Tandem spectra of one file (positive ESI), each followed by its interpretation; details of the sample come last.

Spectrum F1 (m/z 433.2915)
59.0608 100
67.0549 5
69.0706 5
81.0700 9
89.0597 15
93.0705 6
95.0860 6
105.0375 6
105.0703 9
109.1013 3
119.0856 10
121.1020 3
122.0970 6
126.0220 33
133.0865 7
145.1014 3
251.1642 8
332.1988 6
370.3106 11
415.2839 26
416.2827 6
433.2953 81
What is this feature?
By mass alone: 133.0865 C6H13O3+, 122.0970 C8H12N+, 119.0856 C9H11+, 105.0703 C8H9+, 95.0860 C7H11+, 93.0705 C7H9+, 89.0597 C4H9O2+, 81.0700 C6H9+, 69.0706 C5H9+, 67.0549 C5H7+, 59.0608 C2H7N2+. Commonly read as 89.0597 (polyethylene glycol unit), though other structures fit. Tentative formulas, best first: C22H37N6O3+, score 0.13. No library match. RT 4.9 min.

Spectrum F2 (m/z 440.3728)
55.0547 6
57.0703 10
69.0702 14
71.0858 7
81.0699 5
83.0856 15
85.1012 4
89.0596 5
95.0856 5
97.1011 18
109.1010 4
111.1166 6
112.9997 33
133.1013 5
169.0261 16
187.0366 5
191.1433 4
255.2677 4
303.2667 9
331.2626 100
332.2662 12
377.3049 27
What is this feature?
Ion formula C26H50NO4+; adduct and structure open. A better scan would help confirm this. Much of the strong signal is not assigned to this ion. RT 5.1 min.

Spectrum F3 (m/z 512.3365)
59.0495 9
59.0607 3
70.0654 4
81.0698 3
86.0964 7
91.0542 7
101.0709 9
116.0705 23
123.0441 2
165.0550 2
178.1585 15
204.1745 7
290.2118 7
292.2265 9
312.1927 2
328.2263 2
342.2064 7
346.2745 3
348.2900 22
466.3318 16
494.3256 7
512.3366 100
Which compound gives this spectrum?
Ion formula C31H46NO5+; adduct and structure open. A better scan would help confirm this. RT 5.1 min.
Fragment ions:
512.3366: precursor
494.3256: C31H44NO4+ loss of H2O
466.3318: C30H44NO3+ loss of CH2O2
348.2900: C22H38NO2+
346.2745: C22H36NO2+
342.2064: C21H28NO3+
328.2263: C21H30NO2+
292.2265: C18H30NO2+
290.2118: C18H28NO2+
204.1745: C14H22N+
178.1585: C12H20N+
165.0550: C9H9O3+
123.0441: C7H7O2+
116.0705: C5H10NO2+
91.0542: C7H7+
86.0964: C5H12N+
81.0698: C6H9+
70.0654: C4H8N+
59.0495: C3H7O+

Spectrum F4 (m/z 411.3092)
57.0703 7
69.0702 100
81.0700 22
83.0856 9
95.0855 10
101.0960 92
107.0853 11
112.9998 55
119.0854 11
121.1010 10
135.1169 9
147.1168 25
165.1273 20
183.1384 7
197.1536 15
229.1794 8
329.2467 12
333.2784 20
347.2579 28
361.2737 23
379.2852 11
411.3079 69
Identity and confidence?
Ion formula probably C24H43O5+. RT 4.9 min.
Fragment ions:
411.3079: precursor
379.2852: C23H39O4+ loss of CH4O
361.2737: C23H37O3+ loss of CH6O2
347.2579: C22H35O3+ loss of C2H8O2
333.2784: C22H37O2+ loss of C2H6O3
329.2467: C22H33O2+ loss of C2H10O3
229.1794: C13H25O3+
197.1536: C12H21O2+
183.1384: C11H19O2+
165.1273: C11H17O+
147.1168: C11H15+
135.1169: C10H15+
121.1010: C9H13+
119.0854: C9H11+
107.0853: C8H11+
101.0960: C6H13O+
95.0855: C7H11+
83.0856: C6H11+
81.0700: C6H9+
69.0702: C5H9+
57.0703: C4H9+

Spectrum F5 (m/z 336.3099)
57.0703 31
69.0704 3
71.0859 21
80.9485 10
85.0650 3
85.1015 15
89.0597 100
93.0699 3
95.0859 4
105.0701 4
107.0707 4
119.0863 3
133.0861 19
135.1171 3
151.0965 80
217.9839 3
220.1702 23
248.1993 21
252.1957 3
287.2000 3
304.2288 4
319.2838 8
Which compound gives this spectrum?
Likely Triethylene Glycol Monododecyl Ether, CCCCCCCCCCCCOCCOCCOCCO or a close isomer (C18H38O4, [M+NH4]+). Likely class: Organooxygen compounds. RT 5.0 min.
Fragment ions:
319.2838: C18H39O4+ loss of NH3
151.0965: C6H15O4+
95.0859: C7H11+
85.1015: C6H13+
71.0859: C5H11+
57.0703: C4H9+
Candidates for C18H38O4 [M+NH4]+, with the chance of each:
Triethylene Glycol Monododecyl Ether, CCCCCCCCCCCCOCCOCCOCCO: 0.76
2-[2-[2-(10-methylundecoxy)ethoxy]ethoxy]ethanol, CC(C)CCCCCCCCCOCCOCCOCCO: 0.03
something else: 0.21

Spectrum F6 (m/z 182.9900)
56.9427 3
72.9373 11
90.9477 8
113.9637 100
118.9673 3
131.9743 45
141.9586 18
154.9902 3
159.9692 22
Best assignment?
Likely inorganic or metal-containing ion. RT 4.9 min.

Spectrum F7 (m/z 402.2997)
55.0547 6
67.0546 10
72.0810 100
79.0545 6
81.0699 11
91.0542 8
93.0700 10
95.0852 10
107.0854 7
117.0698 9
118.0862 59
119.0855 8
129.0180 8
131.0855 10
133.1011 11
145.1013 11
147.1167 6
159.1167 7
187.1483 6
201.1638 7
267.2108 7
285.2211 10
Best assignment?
Ion C25H40NO3+, likely [M+H]+ of C25H39NO3; structure open. Likely class: Carboxylic acids and derivatives. RT 5.0 min.
Fragment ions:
285.2211: C20H29O+
267.2108: C20H27+
201.1638: C15H21+
187.1483: C14H19+
159.1167: C12H15+
147.1167: C11H15+
145.1013: C11H13+
133.1011: C10H13+
131.0855: C10H11+
119.0855: C9H11+
118.0862: C5H12NO2+
117.0698: C9H9+
107.0854: C8H11+
95.0852: C7H11+
93.0700: C7H9+
91.0542: C7H7+
81.0699: C6H9+
79.0545: C6H7+
72.0810: C4H10N+
67.0546: C5H7+
55.0547: C4H7+

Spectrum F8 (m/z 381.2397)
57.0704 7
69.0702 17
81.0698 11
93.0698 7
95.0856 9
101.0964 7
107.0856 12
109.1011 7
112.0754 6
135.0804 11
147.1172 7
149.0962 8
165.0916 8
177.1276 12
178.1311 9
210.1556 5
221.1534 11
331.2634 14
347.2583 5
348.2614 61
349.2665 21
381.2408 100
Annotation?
Ion formula probably C23H34NaO3+. Another ion of the same compound would help confirm this. RT 5.0 min.
Fragment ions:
381.2408: precursor
221.1534: C14H21O2+
177.1276: C12H17O+
165.0916: C10H13O2+
149.0962: C10H13O+
147.1172: C11H15+
135.0804: C9H11O+
109.1011: C8H13+
107.0856: C8H11+
101.0964: C6H13O+
95.0856: C7H11+
93.0698: C7H9+
81.0698: C6H9+
69.0702: C5H9+
57.0704: C4H9+

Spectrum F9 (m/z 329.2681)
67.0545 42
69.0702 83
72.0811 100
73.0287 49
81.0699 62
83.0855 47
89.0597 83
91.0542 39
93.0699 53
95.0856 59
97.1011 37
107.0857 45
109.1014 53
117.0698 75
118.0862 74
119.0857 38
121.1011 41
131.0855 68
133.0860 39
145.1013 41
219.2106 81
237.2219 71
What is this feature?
Ion C19H37O4+, likely [M+H]+ of C19H36O4; structure open. RT 5.0 min.
Fragment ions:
237.2219: C16H29O+ loss of C3H8O3
219.2106: C16H27+
145.1013: C11H13+
131.0855: C10H11+
121.1011: C9H13+
119.0857: C9H11+
117.0698: C9H9+
109.1014: C8H13+
107.0857: C8H11+
97.1011: C7H13+
95.0856: C7H11+
93.0699: C7H9+
91.0542: C7H7+
83.0855: C6H11+
81.0699: C6H9+
73.0287: C3H5O2+
69.0702: C5H9+
67.0545: C5H7+

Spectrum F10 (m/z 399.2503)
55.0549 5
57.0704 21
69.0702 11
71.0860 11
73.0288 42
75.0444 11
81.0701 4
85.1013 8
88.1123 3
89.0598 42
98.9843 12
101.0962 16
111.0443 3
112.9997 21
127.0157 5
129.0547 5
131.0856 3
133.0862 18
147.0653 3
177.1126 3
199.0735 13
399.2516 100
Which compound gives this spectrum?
Ion formula probably C25H35O4+. A better scan would help confirm this. RT 4.9 min.
Fragment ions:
399.2516: precursor
147.0653: C6H11O4+
131.0856: C10H11+
129.0547: C6H9O3+
111.0443: C6H7O2+
101.0962: C6H13O+
85.1013: C6H13+
81.0701: C6H9+
75.0444: C3H7O2+
73.0288: C3H5O2+
71.0860: C5H11+
69.0702: C5H9+
57.0704: C4H9+
55.0549: C4H7+

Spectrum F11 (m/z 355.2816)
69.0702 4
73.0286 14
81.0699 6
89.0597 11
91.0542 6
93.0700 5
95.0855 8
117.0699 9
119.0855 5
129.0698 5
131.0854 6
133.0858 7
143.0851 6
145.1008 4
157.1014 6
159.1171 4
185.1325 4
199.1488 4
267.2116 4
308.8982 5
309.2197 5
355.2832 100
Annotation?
Ion C21H39O4+, likely [M+H]+ of C21H38O4; structure open. A better scan would help confirm this. RT 5.1 min.
Fragment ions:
355.2832: precursor
267.2116: C20H27+ loss of CH12O4
185.1325: C14H17+
159.1171: C12H15+
157.1014: C12H13+
145.1008: C11H13+
143.0851: C11H11+
131.0854: C10H11+
129.0698: C10H9+
119.0855: C9H11+
117.0699: C9H9+
95.0855: C7H11+
93.0700: C7H9+
91.0542: C7H7+
81.0699: C6H9+
73.0286: C3H5O2+
69.0702: C5H9+

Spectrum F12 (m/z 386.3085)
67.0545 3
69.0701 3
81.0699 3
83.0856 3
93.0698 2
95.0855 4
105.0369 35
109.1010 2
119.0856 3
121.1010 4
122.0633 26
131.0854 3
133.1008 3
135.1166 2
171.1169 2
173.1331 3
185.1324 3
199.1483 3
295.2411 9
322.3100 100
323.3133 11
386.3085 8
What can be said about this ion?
Ion C22H44NO2S+, likely [M+H]+ of C22H43NO2S; structure open. RT 5.0 min.
Fragment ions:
386.3085: precursor
322.3100: C21H40NO+ loss of CH4OS
122.0633: C4H12NOS+
105.0369: C4H9OS+
Candidates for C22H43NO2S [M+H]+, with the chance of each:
CCCCCCCCC=CCCCCCCCC(=O)NCCCS(C)=O (in silico): 0.19
something else: 0.81

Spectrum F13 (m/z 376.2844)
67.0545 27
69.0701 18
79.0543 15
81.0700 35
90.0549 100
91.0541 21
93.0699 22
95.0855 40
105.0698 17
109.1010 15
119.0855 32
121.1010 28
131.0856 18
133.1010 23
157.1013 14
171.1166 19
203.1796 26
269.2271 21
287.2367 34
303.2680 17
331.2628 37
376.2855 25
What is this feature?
A weak lead: FA 20:4 amide of alanine, C23H37NO3, [M+H]+. RT 5.0 min.
Fragment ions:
376.2855: precursor
331.2628: C22H35O2+ loss of CH3NO
303.2680: C21H35O+ loss of C2H3NO2
287.2367: C20H31O+ loss of C3H7NO2
269.2271: C20H29+
203.1796: C15H23+
171.1166: C13H15+
157.1013: C12H13+
133.1010: C10H13+
131.0856: C10H11+
121.1010: C9H13+
119.0855: C9H11+
109.1010: C8H13+
105.0698: C8H9+
95.0855: C7H11+
93.0699: C7H9+
91.0541: C7H7+
90.0549: C3H8NO2+
81.0700: C6H9+
79.0543: C6H7+
69.0701: C5H9+
67.0545: C5H7+

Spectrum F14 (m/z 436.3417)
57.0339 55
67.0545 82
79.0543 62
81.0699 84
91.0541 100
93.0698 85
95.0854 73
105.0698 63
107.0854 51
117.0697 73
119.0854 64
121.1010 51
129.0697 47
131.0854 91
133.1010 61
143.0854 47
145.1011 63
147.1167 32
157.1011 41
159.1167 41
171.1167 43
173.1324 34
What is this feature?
A weak lead: MG 23:5, C26H42O4, [M+NH4]+. RT 5.0 min.
Fragment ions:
173.1324: C13H17+
171.1167: C13H15+
159.1167: C12H15+
157.1011: C12H13+
147.1167: C11H15+
145.1011: C11H13+
143.0854: C11H11+
133.1010: C10H13+
131.0854: C10H11+
129.0697: C10H9+
121.1010: C9H13+
119.0854: C9H11+
117.0697: C9H9+
107.0854: C8H11+
105.0698: C8H9+
95.0854: C7H11+
93.0698: C7H9+
91.0541: C7H7+
81.0699: C6H9+
79.0543: C6H7+
67.0545: C5H7+
57.0339: C3H5O+

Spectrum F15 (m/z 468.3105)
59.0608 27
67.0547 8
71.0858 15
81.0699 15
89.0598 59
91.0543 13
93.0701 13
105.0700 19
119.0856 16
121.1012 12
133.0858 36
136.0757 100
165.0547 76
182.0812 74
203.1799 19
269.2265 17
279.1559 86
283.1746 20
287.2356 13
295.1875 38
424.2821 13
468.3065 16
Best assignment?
A weak lead: FA 20:4 amide of tyrosine, C29H41NO4, [M+H]+. RT 4.9 min.
Fragment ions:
468.3065: precursor
287.2356: C20H31O+
269.2265: C20H29+
203.1799: C15H23+
182.0812: C9H12NO3+
165.0547: C9H9O3+
136.0757: C8H10NO+
121.1012: C9H13+
119.0856: C9H11+
105.0700: C8H9+
93.0701: C7H9+
91.0543: C7H7+
81.0699: C6H9+
71.0858: C5H11+
67.0547: C5H7+

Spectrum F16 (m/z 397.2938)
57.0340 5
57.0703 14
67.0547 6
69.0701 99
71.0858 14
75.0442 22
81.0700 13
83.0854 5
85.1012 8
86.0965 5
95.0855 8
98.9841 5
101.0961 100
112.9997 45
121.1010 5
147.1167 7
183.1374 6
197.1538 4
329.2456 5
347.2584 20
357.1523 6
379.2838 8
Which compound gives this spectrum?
Ion C23H41O5+, likely [M+H]+ of C23H40O5; structure open. RT 5.1 min.
Fragment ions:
379.2838: C23H39O4+ loss of H2O
347.2584: C22H35O3+ loss of CH6O2
197.1538: C12H21O2+
183.1374: C11H19O2+
147.1167: C11H15+
121.1010: C9H13+
101.0961: C6H13O+
95.0855: C7H11+
85.1012: C6H13+
83.0854: C6H11+
81.0700: C6H9+
75.0442: C3H7O2+
71.0858: C5H11+
69.0701: C5H9+
67.0547: C5H7+
57.0703: C4H9+
57.0340: C3H5O+

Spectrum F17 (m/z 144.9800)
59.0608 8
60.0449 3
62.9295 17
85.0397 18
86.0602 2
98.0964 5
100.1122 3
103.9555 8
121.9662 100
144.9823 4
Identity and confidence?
Formula: undetermined. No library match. RT 4.9 min.

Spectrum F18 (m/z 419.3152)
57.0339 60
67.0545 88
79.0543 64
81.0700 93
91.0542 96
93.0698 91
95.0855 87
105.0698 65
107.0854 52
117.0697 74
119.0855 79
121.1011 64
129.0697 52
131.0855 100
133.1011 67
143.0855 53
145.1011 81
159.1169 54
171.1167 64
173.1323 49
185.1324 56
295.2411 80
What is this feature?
Ion C26H43O4+, likely [M+H]+ of C26H42O4; structure open. RT 5.0 min.
Fragment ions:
185.1324: C14H17+
173.1323: C13H17+
171.1167: C13H15+
159.1169: C12H15+
145.1011: C11H13+
143.0855: C11H11+
133.1011: C10H13+
131.0855: C10H11+
129.0697: C10H9+
121.1011: C9H13+
119.0855: C9H11+
117.0697: C9H9+
107.0854: C8H11+
105.0698: C8H9+
95.0855: C7H11+
93.0698: C7H9+
91.0542: C7H7+
81.0700: C6H9+
79.0543: C6H7+
67.0545: C5H7+
57.0339: C3H5O+
Candidates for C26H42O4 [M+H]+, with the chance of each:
CCC=CCC=CCC=CCC=CCC=CCC=CCC(COCC(O)CO)OC: 0.34
something else: 0.66

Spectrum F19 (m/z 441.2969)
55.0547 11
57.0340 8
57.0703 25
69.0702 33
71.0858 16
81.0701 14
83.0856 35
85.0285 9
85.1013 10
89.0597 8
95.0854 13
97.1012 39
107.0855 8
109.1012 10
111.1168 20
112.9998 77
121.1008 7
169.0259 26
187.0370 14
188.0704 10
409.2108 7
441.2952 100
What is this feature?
By mass alone: 121.1008 C9H13+, 111.1168 C8H15+, 109.1012 C8H13+, 107.0855 C8H11+, 97.1012 C7H13+, 95.0854 C7H11+, 89.0597 C4H9O2+, 85.1013 C6H13+, 85.0285 C4H5O2+, 83.0856 C6H11+, 81.0701 C6H9+, 71.0858 C5H11+, 69.0702 C5H9+, 57.0703 C4H9+, 57.0340 C3H5O+, 55.0547 C4H7+. Tentative formulas, best first: C21H46O7P+, score 0.16. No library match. RT 5.1 min.

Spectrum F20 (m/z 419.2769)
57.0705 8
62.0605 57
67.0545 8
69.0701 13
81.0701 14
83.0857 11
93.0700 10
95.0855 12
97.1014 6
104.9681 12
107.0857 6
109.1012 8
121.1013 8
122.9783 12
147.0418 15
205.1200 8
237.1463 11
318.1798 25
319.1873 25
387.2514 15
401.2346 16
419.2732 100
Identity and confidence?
Mass differences fit CH4O to 387.2514. By mass alone: 121.1013 C9H13+, 109.1012 C8H13+, 107.0857 C8H11+, 97.1014 C7H13+, 95.0855 C7H11+, 93.0700 C7H9+, 83.0857 C6H11+, 81.0701 C6H9+, 69.0701 C5H9+, 67.0545 C5H7+, 62.0605 C2H8NO+, 57.0705 C4H9+. Formula: undetermined. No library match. RT 4.9 min.

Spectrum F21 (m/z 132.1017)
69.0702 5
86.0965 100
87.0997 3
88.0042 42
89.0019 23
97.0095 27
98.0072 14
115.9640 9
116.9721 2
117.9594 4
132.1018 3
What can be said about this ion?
Ion C6H14NO2+, likely [M+H]+ of C6H13NO2; structure open. Much of the strong signal is not assigned to this ion. RT 5.0 min.

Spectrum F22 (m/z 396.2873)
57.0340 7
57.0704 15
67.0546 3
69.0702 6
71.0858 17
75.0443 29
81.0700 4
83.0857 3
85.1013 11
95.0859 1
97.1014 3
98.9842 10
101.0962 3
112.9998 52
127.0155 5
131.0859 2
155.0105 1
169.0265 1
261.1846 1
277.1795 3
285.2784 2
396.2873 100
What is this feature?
Probably NAE 22:5, C24H39NO2, as [M+Na]+. Another ion of the same compound would help confirm this. RT 4.9 min.
Fragment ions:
396.2873: precursor
127.0155: C7H4NaO+
101.0962: C6H13O+
97.1014: C7H13+
85.1013: C6H13+
83.0857: C6H11+
81.0700: C6H9+
75.0443: C3H7O2+
71.0858: C5H11+
69.0702: C5H9+
67.0546: C5H7+
57.0704: C4H9+
57.0340: C3H5O+

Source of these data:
Source given for the study: environmental samples
Mass spectrometer: Q Exactive
Preparation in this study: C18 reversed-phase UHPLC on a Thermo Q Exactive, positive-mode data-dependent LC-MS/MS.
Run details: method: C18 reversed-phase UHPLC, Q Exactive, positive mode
Dataset: EMP 500 Metabolomics
Keywords: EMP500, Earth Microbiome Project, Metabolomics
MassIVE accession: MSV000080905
